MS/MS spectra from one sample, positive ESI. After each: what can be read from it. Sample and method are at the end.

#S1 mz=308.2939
TALL (50-100%):
69.071 [C5H9+] 81.071 [C6H9+] 83.086 [C6H11+] 95.086 [C7H11+] 97.102 [C7H13+] 109.102 [C8H13+ (C12H25NO lost)] 149.024 306.160
MEDIUM (10-50%):
55.055 [C4H7+] 57.071 [C4H9+] 67.055 [C5H7+] 71.086 [C5H11+] 93.071 [C7H9+] 97.065 [C6H9O+] 100.076 [C5H10NO+] 107.086 [C8H11+] 111.081 [C7H11O+ (C13H27N lost)] 111.117 [C8H15+ (C12H23NO lost)] 114.092 [C6H12NO+ (C14H26 lost)] 121.101 [C9H13+ (C11H25NO lost)] 123.117 [C9H15+ (C11H23NO lost)] 133.102 135.117 [C10H15+ (C10H23NO lost)] 147.117 [C11H15+ (C9H23NO lost)] 149.132 [C11H17+ (C9H21NO lost)] 161.132 [C12H17+ (C8H21NO lost)] 265.252 291.268
Result: Best ion formula, uncertain: C20H38NO+. The call may need more than this one scan. RT = 20.3 min

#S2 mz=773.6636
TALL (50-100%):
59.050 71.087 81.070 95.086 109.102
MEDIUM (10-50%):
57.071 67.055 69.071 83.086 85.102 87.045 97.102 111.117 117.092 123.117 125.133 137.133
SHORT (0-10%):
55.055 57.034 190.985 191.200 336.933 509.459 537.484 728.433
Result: Small ions: 137.133 C10H17+, 125.133 C9H17+, 123.117 C9H15+, 117.092 C6H13O2+, 111.117 C8H15+, 109.102 C8H13+, 97.102 C7H13+, 95.086 C7H11+, 87.045 C4H7O2+, 85.102 C6H13+, 83.086 C6H11+, 81.070 C6H9+, 71.087 C5H11+, 69.071 C5H9+, 67.055 C5H7+, 59.050 C3H7O+, 57.071 C4H9+, 57.034 C3H5O+, 55.055 C4H7+. RT = 20.4 min

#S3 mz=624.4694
TALL (50-100%):
171.138 [C10H19O2+] 199.169 [C12H23O2+]
MEDIUM (10-50%):
172.142 200.173
Result: Tentatively CCCCCCCCCC(=O)OCCOCCOCCOCCOCCOCCOCCOC(=O)CCCCCCC (C32H62O10, [M+NH4]+). Likely class: Fatty Acyls. RT = 20.4 min.
Ranked candidates for C32H62O10 [M+NH4]+: CCCCCCCCCC(=O)OCCOCCOCCOCCOCCOCCOCCOC(=O)CCCCCCC, p=0.51; CCCCCCCCCC(=O)OCCOCCOCCOCCOCCOCCOCCOC(=O)C(CC)CCCC, p=0.15; other, p=0.34

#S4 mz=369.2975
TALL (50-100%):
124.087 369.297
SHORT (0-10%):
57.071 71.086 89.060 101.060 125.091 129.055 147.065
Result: Small ions: 124.087 C6H10N3+, 101.060 C5H9O2+, 89.060 C4H9O2+, 71.086 C5H11+, 57.071 C4H9+. RT = 20.4 min

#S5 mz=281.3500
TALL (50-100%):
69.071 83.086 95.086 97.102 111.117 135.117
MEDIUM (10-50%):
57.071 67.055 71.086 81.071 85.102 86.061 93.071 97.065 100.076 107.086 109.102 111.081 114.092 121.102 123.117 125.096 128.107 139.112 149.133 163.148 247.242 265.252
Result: Small ions: 81.071 C6H9+, 71.086 C5H11+, 69.071 C5H9+, 67.055 C5H7+, 57.071 C4H9+. RT = 20.4 min

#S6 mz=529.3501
TALL (50-100%):
123.042 [C5H8NaO2+]
MEDIUM (10-50%):
74.097 167.068 [C7H12NaO3+] 191.144 [C13H19O+] 313.214 [C19H30NaO2+] 367.135
SHORT (0-10%):
57.071 [C4H9+] 59.050 [C3H7O+] 69.071 [C5H9+] 80.024 81.071 [C6H9+] 90.977 95.086 [C7H11+] 107.086 [C8H11+] 109.102 [C8H13+] 475.192
Result: Best ion formula, uncertain: C30H50NaO6+. RT = 20.4 min

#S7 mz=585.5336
TALL (50-100%):
304.261 [C18H35NNaO+]
MEDIUM (10-50%):
71.086 [C5H11+] 89.060 227.200 305.263
SHORT (0-10%):
57.071 [C4H9+] 74.061 [C3H8NO+] 74.097 [C4H12N+] 86.060 [C4H8NO+] 133.086
Result: Best ion formula, uncertain: C36H70N2NaO2+. RT = 20.4 min

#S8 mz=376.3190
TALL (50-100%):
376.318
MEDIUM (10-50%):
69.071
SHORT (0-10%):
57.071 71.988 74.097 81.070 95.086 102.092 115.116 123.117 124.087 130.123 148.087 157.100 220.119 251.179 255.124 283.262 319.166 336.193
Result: Small ions: 148.087 C8H10N3+, 124.087 C6H10N3+, 123.117 C9H15+, 95.086 C7H11+, 81.070 C6H9+, 74.097 C4H12N+, 69.071 C5H9+, 57.071 C4H9+. RT = 20.4 min

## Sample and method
Organism: Theonella swinhoei
MS platform: Q Exactive
Run details: strain: yellow chemotype
Dataset: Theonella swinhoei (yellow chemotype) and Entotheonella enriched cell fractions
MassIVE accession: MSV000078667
